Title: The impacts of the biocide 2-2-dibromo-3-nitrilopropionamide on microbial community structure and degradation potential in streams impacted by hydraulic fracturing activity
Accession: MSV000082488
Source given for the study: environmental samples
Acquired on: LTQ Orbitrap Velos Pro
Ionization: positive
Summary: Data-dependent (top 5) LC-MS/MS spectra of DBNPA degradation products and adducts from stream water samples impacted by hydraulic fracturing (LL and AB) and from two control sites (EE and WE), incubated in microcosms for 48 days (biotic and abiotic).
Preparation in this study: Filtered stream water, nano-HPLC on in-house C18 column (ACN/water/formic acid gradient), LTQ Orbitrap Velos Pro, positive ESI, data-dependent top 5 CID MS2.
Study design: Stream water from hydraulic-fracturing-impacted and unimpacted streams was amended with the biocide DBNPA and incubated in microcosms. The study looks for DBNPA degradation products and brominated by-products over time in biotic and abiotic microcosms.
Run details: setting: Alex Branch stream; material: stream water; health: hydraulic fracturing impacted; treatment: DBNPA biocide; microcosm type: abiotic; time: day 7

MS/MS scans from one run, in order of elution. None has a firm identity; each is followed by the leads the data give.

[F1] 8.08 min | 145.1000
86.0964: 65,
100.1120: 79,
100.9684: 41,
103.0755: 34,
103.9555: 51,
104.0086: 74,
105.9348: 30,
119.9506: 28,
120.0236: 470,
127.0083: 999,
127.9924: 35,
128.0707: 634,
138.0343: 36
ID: Not annotated.

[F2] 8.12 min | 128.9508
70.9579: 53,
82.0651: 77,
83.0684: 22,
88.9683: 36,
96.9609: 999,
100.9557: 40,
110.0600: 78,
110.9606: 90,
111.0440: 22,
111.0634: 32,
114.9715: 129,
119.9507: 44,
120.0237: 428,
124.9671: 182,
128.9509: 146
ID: Reads as inorganic or metal-containing ion.

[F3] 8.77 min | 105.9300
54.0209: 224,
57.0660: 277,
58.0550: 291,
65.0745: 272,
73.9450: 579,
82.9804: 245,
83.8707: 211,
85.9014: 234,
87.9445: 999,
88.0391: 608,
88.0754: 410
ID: No annotation.

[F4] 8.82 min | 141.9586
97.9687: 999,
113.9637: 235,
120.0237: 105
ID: Reads as inorganic or metal-containing ion.

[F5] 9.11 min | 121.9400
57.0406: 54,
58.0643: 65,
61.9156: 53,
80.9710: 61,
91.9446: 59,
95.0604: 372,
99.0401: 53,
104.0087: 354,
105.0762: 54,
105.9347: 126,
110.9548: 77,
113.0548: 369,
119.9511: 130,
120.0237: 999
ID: Not annotated.

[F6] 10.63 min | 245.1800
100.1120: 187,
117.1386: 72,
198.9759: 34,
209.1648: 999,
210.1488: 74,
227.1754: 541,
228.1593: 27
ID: No confident match or formula.

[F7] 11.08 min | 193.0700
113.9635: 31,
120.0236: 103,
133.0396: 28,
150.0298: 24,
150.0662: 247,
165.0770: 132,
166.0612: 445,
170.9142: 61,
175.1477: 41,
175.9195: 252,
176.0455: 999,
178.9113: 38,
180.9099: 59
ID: Main product ions: 176.0455 C8H6N3O2+, 166.0612 C7H8N3O2+, 165.0770 C7H9N4O+, 150.0662 C7H8N3O+. C8H9N4O2+; most likely C8H8N4O2 as [M+H]+. No structure assigned.

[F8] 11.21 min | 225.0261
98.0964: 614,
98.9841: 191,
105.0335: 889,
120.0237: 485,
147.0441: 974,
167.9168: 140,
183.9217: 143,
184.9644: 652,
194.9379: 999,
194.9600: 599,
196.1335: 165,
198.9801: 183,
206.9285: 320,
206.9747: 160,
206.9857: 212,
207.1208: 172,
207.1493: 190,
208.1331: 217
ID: Unknown.

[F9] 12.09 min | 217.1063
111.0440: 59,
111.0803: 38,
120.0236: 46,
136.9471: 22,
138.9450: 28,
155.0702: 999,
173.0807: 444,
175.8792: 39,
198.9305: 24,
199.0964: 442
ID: Precursor loses H2O to 199.0964. Tentative composition C10H17O5+. This spectrum alone may not be enough to confirm it.
Chance of each structure: bis(2-hydroxyethyl) hexanedioate, O=C(CCCCC(=O)OCCO)OCCO as [M+H-H2O]+ (0.09); Lactone G (AA-DEG), O=C1CCCCC(=O)OCCOCCO1 as [M+H]+ (0.09); 6-[2-(2-hydroxyethoxy)ethoxy]-6-oxohexanoic acid, O=C(O)CCCCC(=O)OCCOCCO as [M+H-H2O]+ (0.06); other (0.76)

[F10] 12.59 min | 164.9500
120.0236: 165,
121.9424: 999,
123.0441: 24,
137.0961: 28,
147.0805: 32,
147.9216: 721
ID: Reads as inorganic or metal-containing ion.

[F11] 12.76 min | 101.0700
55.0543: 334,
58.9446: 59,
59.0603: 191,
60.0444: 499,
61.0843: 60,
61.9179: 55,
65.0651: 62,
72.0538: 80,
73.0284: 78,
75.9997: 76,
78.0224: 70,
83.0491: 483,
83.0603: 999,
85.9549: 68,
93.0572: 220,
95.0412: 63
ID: Precursor loses H2O to 83.0603, C2H2O to 59.0603.

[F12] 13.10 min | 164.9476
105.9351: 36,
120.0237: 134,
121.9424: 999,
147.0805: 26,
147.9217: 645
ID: Reads as inorganic or metal-containing ion.

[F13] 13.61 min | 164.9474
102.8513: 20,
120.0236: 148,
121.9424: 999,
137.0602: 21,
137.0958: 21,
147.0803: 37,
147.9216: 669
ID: Reads as inorganic or metal-containing ion.

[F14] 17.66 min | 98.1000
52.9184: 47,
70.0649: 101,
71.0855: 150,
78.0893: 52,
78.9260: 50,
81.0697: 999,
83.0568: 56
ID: No confident match or formula.

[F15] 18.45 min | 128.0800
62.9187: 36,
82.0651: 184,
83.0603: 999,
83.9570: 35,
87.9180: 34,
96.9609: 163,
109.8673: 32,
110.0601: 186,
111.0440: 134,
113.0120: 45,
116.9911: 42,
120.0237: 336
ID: Unassigned.

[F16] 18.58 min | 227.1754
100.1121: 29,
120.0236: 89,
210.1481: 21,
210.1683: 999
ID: Tentative composition C12H23N2O2+. This ion alone may not settle the call. Some main peaks are unassigned, so the spectrum may be mixed.

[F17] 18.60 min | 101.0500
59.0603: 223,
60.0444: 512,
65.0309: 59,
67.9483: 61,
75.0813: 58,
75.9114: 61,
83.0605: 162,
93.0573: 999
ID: Unknown.

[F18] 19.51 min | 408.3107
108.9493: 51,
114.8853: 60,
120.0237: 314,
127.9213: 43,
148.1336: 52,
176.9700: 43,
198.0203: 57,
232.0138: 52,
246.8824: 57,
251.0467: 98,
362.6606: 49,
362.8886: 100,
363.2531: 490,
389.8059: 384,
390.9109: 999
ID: Precursor loses C2H7N to 363.2531.

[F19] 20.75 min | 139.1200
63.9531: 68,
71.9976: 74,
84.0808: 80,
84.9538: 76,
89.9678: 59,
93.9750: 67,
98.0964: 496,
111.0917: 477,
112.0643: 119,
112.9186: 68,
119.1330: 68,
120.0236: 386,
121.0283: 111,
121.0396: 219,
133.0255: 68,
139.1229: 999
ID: Unassigned.

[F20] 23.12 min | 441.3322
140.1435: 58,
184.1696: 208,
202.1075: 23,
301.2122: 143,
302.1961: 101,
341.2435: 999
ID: Tentative formulas, best first: C24H45N2O5+, score 0.72. The first would be C24H44N2O5 as [M+H]+. Assuming C24H45N2O5+: peaks explained: 341.2435 C18H33N2O4+, 184.1696 C11H22NO+.

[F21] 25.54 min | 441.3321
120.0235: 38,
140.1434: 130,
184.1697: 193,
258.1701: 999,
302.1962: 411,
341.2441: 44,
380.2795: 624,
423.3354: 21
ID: Tentative formulas, best first: C24H45N2O5+, score 0.72. Assuming C24H45N2O5+: fragments: 380.2795 C22H38NO4+, 302.1962 C15H28NO5+, 258.1701 C13H24NO4+, 184.1697 C11H22NO+.

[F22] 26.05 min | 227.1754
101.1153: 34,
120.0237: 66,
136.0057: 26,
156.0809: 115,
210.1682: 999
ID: The ion is C12H23N2O2+. A better scan would help confirm this. Some main peaks are unassigned, so the spectrum may be mixed.

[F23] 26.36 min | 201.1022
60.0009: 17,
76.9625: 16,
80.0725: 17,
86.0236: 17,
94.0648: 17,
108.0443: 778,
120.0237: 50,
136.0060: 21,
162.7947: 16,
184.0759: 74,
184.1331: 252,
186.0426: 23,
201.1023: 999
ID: Tentative composition C12H13N2O+. This spectrum alone may not be enough to confirm it.
Chance of each structure for C12H12N2O [M+H]+: 4,4`-Oxydianiline, Nc1ccc(Oc2ccc(N)cc2)cc1 (0.27); other (0.73)

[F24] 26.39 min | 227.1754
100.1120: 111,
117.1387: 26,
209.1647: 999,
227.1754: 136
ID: Precursor loses H2O to 209.1647. Peaks explained: 209.1647 C12H21N2O+, 100.1120 C6H14N+. C12H23N2O2+; most likely C12H22N2O2 as [M+H]+. No structure assigned.
Chance of each structure for C12H22N2O2 [M+H]+: 1,8-diazacyclotetradecane-2,7-dione, O=C1CCCCC(=O)NCCCCCCN1 (0.23); other (0.77)

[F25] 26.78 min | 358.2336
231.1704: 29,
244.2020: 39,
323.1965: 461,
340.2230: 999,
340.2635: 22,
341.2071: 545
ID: Precursor loses NH3 to 341.2071, H2O to 340.2230, H2O + NH3 to 323.1965. Fragments: 341.2071 C17H29N2O5+, 340.2230 C17H30N3O4+, 323.1965 C17H27N2O4+. C17H32N3O5+; most likely C17H31N3O5 as [M+H]+. No structure assigned.
